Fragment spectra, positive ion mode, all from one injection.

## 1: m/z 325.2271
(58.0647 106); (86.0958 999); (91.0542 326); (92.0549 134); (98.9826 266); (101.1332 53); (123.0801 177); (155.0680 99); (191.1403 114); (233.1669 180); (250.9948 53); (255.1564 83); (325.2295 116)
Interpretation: Likely Denatonium, CC[N+](CC)(CC(=O)Nc1c(C)cccc1C)Cc1ccccc1 (C21H29N2O, [M]+). Class: Carboxylic acids and derivatives. Estimated probability 0.86. Retention time: 469 s.
Assigned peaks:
325.2295 C21H29N2O+ (precursor)
123.0801 C8H11O+
101.1332 C7H17+
91.0542 C7H7+ benzyl/tropylium
86.0958 C5H12N+
58.0647 C3H8N+
Possible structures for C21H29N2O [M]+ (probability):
0.86 Denatonium, CC[N+](CC)(CC(=O)Nc1c(C)cccc1C)Cc1ccccc1
0.14 something else

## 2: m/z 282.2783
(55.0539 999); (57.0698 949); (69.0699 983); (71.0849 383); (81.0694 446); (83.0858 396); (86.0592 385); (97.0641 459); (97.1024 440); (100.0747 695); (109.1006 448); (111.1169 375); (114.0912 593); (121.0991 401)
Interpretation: C18H36NO+; most likely C18H35NO as [M+H]+. No structure assigned. Class: Fatty Acyls. Estimated probability 0.87. Retention time: 775 s.
Assigned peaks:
114.0912 C6H12NO+ loss of C12H24
111.1169 C8H15+ loss of C10H21NO
109.1006 C8H13+ loss of C10H23NO
100.0747 C5H10NO+ loss of C13H26
97.0641 C6H9O+ loss of C12H27N
86.0592 C4H8NO+ loss of C14H28
83.0858 C6H11+ loss of C12H25NO
81.0694 C6H9+
71.0849 C5H11+
69.0699 C5H9+
57.0698 C4H9+
55.0539 C4H7+

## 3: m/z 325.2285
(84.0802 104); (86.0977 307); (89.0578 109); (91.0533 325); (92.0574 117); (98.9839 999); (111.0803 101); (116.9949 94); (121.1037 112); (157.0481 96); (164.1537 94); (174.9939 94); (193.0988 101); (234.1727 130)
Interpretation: By mass alone: 111.0803 C7H11O+, 84.0802 C5H10N+. No formula scored well. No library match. Retention time: 241 s.

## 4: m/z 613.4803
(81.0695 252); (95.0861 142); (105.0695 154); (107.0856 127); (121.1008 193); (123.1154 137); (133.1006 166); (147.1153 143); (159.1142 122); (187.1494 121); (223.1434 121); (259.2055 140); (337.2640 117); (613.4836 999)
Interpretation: Composition C39H65O5+; not identified further. Retention time: 912 s.

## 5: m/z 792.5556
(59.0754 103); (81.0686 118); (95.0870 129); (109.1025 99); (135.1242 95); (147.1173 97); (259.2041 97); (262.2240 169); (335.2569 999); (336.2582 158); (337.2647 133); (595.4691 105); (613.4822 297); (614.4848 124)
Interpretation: No formula scored well. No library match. Retention time: 917 s.

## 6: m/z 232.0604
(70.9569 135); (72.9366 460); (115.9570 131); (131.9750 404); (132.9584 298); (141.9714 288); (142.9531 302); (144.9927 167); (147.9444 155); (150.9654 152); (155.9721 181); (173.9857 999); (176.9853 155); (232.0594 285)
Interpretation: Tentative composition C7H15NNaO4S+. This ion alone may not settle the call. Much of the strong signal is not assigned to this ion. Retention time: 104 s.

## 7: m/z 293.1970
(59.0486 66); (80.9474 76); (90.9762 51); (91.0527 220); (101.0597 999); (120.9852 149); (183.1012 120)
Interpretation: By mass alone: 101.0597 C5H9O2+, 59.0486 C3H7O+. No formula scored well. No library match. Retention time: 181 s.

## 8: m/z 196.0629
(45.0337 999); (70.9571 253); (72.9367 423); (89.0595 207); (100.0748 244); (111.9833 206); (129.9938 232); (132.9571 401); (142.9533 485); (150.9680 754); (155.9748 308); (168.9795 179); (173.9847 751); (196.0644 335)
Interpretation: By mass alone: 89.0595 C4H9O2+, 45.0337 C2H5O+. No formula scored well. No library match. Retention time: 121 s.

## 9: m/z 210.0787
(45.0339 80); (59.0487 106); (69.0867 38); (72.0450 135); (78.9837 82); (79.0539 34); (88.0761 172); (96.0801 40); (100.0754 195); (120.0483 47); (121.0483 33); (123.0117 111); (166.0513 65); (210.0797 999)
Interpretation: Tentatively 3[N-Morpholino]propane sulfonic acid, O=S(=O)(O)CCCN1CCOCC1 (C7H15NO4S, [M+H]+). Class: Oxazinanes. Estimated probability 0.58. Retention time: 109 s.
Assigned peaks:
210.0797 C7H16NO4S+ (precursor)
123.0117 C3H7O3S+ loss of C4H9NO
120.0483 C4H10NOS+ loss of C3H6O3
100.0754 C5H10NO+ loss of C2H6O3S
96.0801 C6H10N+ loss of CH6O4S
88.0761 C4H10NO+ loss of C3H6O3S
79.0539 C6H7+ loss of CH9NO4S
72.0450 C3H6NO+ loss of C4H10O3S
59.0487 C3H7O+ loss of C4H9NO3S
45.0339 C2H5O+ loss of C5H11NO3S
Possible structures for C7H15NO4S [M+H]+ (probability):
0.58 3[N-Morpholino]propane sulfonic acid, O=S(=O)(O)CCCN1CCOCC1
0.42 something else

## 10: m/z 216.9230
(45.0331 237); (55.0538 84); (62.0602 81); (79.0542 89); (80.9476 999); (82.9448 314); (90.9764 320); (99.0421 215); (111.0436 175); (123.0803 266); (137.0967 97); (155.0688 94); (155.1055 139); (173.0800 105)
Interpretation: No formula scored well. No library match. Retention time: 1351 s.

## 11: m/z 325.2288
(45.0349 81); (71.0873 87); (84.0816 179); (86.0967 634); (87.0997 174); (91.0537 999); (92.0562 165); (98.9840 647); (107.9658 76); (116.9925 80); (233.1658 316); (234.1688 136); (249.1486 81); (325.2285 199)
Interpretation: By mass alone: 91.0537 C7H7+, 86.0967 C5H12N+. No formula scored well. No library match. Retention time: 1371 s.

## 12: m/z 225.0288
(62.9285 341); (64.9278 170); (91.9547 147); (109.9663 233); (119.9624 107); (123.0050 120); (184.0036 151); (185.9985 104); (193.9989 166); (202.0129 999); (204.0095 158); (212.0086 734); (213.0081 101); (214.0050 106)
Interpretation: No formula scored well. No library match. Retention time: 99 s.

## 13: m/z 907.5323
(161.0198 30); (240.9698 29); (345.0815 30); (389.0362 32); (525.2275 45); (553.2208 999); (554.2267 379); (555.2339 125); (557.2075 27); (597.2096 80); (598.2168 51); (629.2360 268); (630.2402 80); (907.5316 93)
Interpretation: Tentative composition C55H72N4NaO6+. Estimated probability 0.51. Retention time: 1081 s.
Assigned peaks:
907.5316 C55H72N4NaO6+ (precursor)
629.2360 C35H34N4NaO6+
597.2096 C34H30N4NaO5+
Possible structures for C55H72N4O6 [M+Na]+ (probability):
0.12 Pheophytin-b, C=Cc1c(C)c2cc3nc(c4c5[nH]c(cc6nc(cc1[nH]2)C(C=O)=C6CC)c(C)c5C(=O)C4C(=O)OC)C(CCC(=O)OCC=C(C)CCCC(C)CCCC(C)CCCC(C)C)C3C
0.88 something else

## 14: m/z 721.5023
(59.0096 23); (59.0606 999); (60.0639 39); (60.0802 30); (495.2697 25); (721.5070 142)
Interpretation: By mass alone: 59.0606 C2H7N2+. Formula candidates: C37H75N2O7P2+, score 0.14. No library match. Retention time: 1074 s.

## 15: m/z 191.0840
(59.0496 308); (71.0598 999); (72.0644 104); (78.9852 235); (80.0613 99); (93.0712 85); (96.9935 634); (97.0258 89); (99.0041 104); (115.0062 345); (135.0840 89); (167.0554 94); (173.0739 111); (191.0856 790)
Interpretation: Neutral losses: H2O to 173.0739. By mass alone: 71.0598 C3H7N2+, 59.0496 C3H7O+. No formula scored well. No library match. Retention time: 898 s.

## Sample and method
Organism: Nepenthes x ventrata
Acquired on: Bruker Daltonics maXis series
Sample: treatment: untreated (no prey); method: diluted 1:10 injection, positive mode; material: pitcher tissue; time: 72 h; extract: non-polar (MTBE)
Data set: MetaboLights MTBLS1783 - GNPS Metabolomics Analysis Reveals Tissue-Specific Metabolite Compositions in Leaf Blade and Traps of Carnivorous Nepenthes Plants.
